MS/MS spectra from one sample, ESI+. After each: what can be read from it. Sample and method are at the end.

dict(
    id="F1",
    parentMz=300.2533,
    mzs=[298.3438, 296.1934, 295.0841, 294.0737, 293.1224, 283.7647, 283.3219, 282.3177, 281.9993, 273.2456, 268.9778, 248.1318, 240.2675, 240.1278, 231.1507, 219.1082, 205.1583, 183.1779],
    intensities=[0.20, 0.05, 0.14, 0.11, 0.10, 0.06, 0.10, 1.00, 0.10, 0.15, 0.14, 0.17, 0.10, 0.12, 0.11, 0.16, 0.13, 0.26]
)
Ion formula probably C17H34NO3+. Much of the strong signal is not assigned to this ion. tR 6.8 min.

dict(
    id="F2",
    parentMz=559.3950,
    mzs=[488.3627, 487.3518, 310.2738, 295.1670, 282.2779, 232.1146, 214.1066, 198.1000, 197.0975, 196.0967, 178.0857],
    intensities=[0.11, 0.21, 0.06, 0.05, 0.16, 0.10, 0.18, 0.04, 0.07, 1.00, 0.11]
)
Ion C29H55N2O8+, likely [M+H]+ of C29H54N2O8; structure open. tR 6.9 min.
Peak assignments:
  178.0857 C10H12NO2+
  196.0967 C10H14NO3+
  214.1066 C10H16NO4+
  282.2779 C18H36NO+
  310.2738 C19H36NO2+
  487.3518 C29H47N2O4+
  488.3627 C29H48N2O4+•

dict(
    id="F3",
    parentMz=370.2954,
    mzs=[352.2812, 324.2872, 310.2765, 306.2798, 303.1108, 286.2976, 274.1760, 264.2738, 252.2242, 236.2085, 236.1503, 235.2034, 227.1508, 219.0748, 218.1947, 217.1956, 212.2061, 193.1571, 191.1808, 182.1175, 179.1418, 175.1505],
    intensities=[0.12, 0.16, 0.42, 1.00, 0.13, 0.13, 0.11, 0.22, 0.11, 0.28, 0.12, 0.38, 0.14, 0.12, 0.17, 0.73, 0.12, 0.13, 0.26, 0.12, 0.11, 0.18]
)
Composition C21H40NO4+; not identified further. tR 6.9 min.

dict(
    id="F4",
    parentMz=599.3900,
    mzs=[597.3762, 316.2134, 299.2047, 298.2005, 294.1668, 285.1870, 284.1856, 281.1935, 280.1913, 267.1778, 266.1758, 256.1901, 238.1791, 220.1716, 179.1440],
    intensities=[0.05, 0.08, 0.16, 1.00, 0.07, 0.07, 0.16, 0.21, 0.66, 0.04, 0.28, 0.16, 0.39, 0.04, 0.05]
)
Ion C31H55N2O9+, likely [M+H]+ of C31H54N2O9; structure open. tR 6.9 min.
Peak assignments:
  238.1791 C14H24NO2+
  256.1901 C14H26NO3+
  266.1758 C15H24NO3+
  280.1913 C16H26NO3+
  284.1856 C15H26NO4+
  298.2005 C16H28NO4+

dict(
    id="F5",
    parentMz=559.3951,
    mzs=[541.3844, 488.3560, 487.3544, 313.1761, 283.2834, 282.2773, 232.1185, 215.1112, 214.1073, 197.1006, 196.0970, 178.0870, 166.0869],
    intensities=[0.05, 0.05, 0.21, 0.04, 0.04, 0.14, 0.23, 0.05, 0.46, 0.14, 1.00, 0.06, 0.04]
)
Ion C29H55N2O8+, likely [M+H]+ of C29H54N2O8; structure open. tR 6.9 min.
Peak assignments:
  166.0869 C9H12NO2+
  178.0870 C10H12NO2+
  196.0970 C10H14NO3+
  214.1073 C10H16NO4+
  232.1185 C10H18NO5+
  313.1761 C15H25N2O5+
  487.3544 C29H47N2O4+
  541.3844 C29H53N2O7+

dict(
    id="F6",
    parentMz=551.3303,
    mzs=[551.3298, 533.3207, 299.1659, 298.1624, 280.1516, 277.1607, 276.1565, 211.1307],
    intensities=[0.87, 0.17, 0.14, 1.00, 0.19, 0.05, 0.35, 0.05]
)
Ion C27H48N2NaO8+, likely [M+Na]+ of C27H48N2O8; structure open. tR 6.9 min.
Peak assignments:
  211.1307 C10H20NaO3+
  276.1565 C14H23NNaO3+
  280.1516 C13H23NNaO4+
  298.1624 C13H25NNaO5+
  533.3207 C27H46N2NaO7+
  551.3298 C27H48N2NaO8+ precursor
Chance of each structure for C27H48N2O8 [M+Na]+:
  serratamolide D, CCCCCCCCC1CC(O)=NC(CO)C(=O)OC(CCCCCCC)CC(O)=NC(CO)C(=O)O1 (43%)
  not listed (57%)

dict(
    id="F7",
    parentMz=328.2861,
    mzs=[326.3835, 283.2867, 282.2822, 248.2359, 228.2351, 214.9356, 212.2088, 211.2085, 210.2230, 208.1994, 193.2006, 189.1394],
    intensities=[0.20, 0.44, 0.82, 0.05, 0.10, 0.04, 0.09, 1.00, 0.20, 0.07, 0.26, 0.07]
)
Ion formula probably C19H38NO3+. A better scan would help confirm this. tR 7.5 min.

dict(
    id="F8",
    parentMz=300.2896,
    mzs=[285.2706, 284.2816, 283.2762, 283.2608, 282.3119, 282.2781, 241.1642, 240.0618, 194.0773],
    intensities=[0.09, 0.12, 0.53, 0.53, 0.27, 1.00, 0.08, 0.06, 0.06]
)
Composition C18H38NO2+; not identified further. tR 7.5 min.

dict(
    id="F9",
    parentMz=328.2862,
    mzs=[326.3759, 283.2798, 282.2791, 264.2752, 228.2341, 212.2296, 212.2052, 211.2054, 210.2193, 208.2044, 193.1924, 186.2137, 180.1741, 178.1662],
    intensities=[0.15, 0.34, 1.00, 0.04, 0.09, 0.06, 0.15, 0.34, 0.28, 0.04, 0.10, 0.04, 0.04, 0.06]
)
Ion formula probably C19H38NO3+. A better scan would help confirm this. tR 7.5 min.
Peak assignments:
  180.1741 C12H22N+
  211.2054 C14H27O+
  282.2791 C18H36NO+
Chance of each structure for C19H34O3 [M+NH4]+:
  S-Methoprene, COC(C)(C)CCCC(C)CC=CC(C)=CC(=O)OC(C)C (11%)
  not listed (89%)

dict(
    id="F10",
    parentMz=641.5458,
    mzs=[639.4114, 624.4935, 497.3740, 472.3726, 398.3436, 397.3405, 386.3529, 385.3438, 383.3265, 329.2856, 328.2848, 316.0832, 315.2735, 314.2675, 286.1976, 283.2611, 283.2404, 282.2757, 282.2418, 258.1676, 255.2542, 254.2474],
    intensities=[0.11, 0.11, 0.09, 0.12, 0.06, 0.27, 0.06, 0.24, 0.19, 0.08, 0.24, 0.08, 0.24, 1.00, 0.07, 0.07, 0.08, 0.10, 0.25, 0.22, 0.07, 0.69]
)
Ion C37H73N2O6+, likely [M+H]+ of C37H72N2O6; structure open. Class: Carboxylic acids and derivatives. A better scan would help confirm this. tR 7.5 min.
Peak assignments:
  254.2474 C16H32NO+
  282.2418 C17H32NO2+
  314.2675 C18H36NO3+
  328.2848 C19H38NO3+
  383.3265 C22H43N2O3+
  385.3438 C22H45N2O3+
  397.3405 C23H45N2O3+

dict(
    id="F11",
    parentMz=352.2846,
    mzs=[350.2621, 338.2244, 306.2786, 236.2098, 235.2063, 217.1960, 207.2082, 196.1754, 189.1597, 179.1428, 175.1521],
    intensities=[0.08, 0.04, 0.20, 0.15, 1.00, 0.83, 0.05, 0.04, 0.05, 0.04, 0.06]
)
Ion C21H38NO3+, likely [M+H]+ of C21H37NO3; structure open. tR 7.6 min.
Peak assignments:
  179.1428 C12H19O+
  235.2063 C16H27O+
  306.2786 C20H36NO+
Chance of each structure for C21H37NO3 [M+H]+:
  CCCCNC(=O)OCC12COC(CCCC)C(C(C)=CC1C)C2C (20%)
  not listed (80%)

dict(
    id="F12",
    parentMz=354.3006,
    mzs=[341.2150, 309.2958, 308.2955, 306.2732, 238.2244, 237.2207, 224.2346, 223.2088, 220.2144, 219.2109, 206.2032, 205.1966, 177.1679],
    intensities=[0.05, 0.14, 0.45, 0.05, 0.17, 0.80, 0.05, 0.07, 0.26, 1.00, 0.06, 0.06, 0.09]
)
Ion formula probably C21H40NO3+. tR 7.7 min.
Peak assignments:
  219.2109 C16H27+
  237.2207 C16H29O+
  308.2955 C20H38NO+

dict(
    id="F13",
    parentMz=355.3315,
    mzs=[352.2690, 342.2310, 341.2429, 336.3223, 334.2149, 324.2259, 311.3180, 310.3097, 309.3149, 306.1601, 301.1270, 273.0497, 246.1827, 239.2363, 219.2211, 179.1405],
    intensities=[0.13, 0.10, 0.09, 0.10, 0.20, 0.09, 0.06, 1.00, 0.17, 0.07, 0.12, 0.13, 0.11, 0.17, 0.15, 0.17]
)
Ion formula probably C21H43N2O2+. tR 7.9 min.

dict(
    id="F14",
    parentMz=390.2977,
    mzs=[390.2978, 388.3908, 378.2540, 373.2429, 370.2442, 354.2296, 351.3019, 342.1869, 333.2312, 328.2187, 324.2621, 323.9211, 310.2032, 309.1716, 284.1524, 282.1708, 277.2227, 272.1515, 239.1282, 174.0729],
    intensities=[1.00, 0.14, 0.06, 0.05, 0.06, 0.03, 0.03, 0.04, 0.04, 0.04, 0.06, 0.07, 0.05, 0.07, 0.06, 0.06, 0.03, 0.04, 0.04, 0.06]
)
Ion formula probably C24H40NO3+. A better scan would help confirm this. tR 7.9 min.

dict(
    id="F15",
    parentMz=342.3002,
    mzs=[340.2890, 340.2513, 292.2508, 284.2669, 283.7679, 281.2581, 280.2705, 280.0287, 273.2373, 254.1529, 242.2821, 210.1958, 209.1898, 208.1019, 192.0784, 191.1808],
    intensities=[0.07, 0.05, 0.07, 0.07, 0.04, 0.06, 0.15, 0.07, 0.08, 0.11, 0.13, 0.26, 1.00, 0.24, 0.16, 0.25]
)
Ion formula probably C20H40NO3+. tR 8.1 min.

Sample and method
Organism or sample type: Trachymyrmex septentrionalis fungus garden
Instrument: maXis
Run details: extract: dichloromethane/methanol; material: fungus garden; method: C18 reversed phase, ESI, maXis Q-TOF
Dataset: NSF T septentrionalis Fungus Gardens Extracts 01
